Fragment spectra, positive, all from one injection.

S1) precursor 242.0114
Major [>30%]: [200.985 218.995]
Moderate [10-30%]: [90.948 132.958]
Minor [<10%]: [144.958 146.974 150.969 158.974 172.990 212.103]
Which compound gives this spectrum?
Reads as inorganic or metal-containing ion. Estimated probability 0.80. Retention 1.0 min.

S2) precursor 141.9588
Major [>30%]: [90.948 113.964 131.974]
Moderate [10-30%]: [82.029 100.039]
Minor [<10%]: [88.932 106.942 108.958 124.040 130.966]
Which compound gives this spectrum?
Reads as inorganic or metal-containing ion. Estimated probability 0.80. Retention 1.1 min.

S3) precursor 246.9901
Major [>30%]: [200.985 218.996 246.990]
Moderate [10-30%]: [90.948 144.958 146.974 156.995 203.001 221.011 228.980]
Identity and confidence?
Reads as iron adduct ion (FeC7H11O6+). Estimated probability 0.82. Retention 1.1 min.

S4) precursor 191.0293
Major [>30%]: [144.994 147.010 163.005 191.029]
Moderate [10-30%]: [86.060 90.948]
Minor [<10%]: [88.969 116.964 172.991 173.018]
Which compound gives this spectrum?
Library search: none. No formula scored well. Mass differences fit H2O to 173.018. Retention 1.0 min.

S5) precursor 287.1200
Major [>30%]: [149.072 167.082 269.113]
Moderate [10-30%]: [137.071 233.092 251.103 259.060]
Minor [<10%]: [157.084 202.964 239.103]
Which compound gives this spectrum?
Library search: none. No formula scored well. Low-mass fragments fit 137.071 C7H9N2O+. Retention 1.1 min.

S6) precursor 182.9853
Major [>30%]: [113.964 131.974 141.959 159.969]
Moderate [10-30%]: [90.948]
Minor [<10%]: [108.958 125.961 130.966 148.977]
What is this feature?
Reads as inorganic or metal-containing ion. Estimated probability 0.80. Retention 1.1 min.

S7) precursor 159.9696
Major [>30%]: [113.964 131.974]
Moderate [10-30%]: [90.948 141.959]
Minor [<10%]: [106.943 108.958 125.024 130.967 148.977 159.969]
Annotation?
Reads as inorganic or metal-containing ion. Estimated probability 0.80. Retention 1.0 min.

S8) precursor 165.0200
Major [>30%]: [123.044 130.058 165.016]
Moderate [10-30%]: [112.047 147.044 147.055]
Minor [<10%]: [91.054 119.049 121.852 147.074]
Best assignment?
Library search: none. No formula scored well. Retention 1.0 min.

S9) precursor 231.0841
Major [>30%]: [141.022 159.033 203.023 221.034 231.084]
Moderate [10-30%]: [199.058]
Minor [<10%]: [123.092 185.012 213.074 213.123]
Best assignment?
Best ion formula, uncertain: C8H16NaO6+. Some main peaks are unassigned, so the spectrum may be mixed. Retention 1.0 min.

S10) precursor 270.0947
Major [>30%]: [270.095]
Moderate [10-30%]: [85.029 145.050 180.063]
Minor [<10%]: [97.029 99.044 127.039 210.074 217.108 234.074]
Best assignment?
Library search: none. Candidate ion formulas, none certain: C10H17NNaO6+ (93% of fragment height). The first would be C10H17NO6 as [M+Na]+. Under C10H17NNaO6+: fragments: 217.108 C10H17O5+, 210.074 C8H13NNaO4+, 180.063 C7H11NNaO3+, 145.050 C6H9O4+, 127.039 C6H7O3+, 99.044 C5H7O2+, 97.029 C5H5O2+, 85.029 C4H5O2+. Mass differences fit 2 H2O to 234.074, C2H4O2 to 210.074. Retention 1.1 min.

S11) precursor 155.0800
Major [>30%]: [155.082 [C7H11N2O2+ precursor]]
Moderate [10-30%]: [95.060 [C5H7N2+] 127.087 [C6H11N2O+] 137.071 [C7H9N2O+]]
Minor [<10%]: [82.065 [C5H8N+] 90.948 99.092 [C5H11N2+] 111.020 113.964 131.974]
Best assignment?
Ion C7H11N2O2+, likely [M+H]+ of C7H10N2O2; structure open. Estimated probability 0.85. Retention 1.0 min.

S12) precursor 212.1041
Major [>30%]: [195.077 [C9H11N2O3+] 212.104 [C9H14N3O3+ precursor]]
Moderate [10-30%]: [125.071 [C6H9N2O+] 153.066 [C7H9N2O2+] 166.098 [C8H12N3O+]]
Minor [<10%]: [184.108 [C8H14N3O2+]]
Best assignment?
Ion C9H14N3O3+, likely [M+H]+ of C9H13N3O3; structure open. Likely class: Carboxylic acids and derivatives. Estimated probability 0.72. Retention 1.0 min.

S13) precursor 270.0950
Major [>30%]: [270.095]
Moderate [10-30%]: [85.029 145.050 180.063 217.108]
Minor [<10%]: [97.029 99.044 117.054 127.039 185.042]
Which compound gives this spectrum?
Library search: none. Candidate ion formulas, none certain: C10H17NNaO6+ (91% of fragment height). The first would be C10H17NO6 as [M+Na]+. Under C10H17NNaO6+: assigned ions: 217.108 C10H17O5+, 185.042 C6H10NaO5+, 180.063 C7H11NNaO3+, 145.050 C6H9O4+, 127.039 C6H7O3+, 117.054 C5H9O3+, 99.044 C5H7O2+, 97.029 C5H5O2+, 85.029 C4H5O2+. Retention 1.0 min.

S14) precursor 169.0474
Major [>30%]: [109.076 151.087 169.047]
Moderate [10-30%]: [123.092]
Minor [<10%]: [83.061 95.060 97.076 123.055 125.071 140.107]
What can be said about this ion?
Best ion formula, uncertain: C6H10NaO4+. A better scan would help confirm this. Retention 1.0 min.

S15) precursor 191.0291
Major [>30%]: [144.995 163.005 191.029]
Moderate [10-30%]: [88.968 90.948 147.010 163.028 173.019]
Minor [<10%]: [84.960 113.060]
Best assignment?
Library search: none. No formula scored well. Mass differences fit H2O to 173.019. Retention 1.1 min.

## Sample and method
Sample origin: Fusarium culmorum
Instrument: Q-Exactive
Preparation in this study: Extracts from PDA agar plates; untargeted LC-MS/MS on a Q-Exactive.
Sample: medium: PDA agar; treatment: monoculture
Project: Fusarium - Serratia Interaction
Accession: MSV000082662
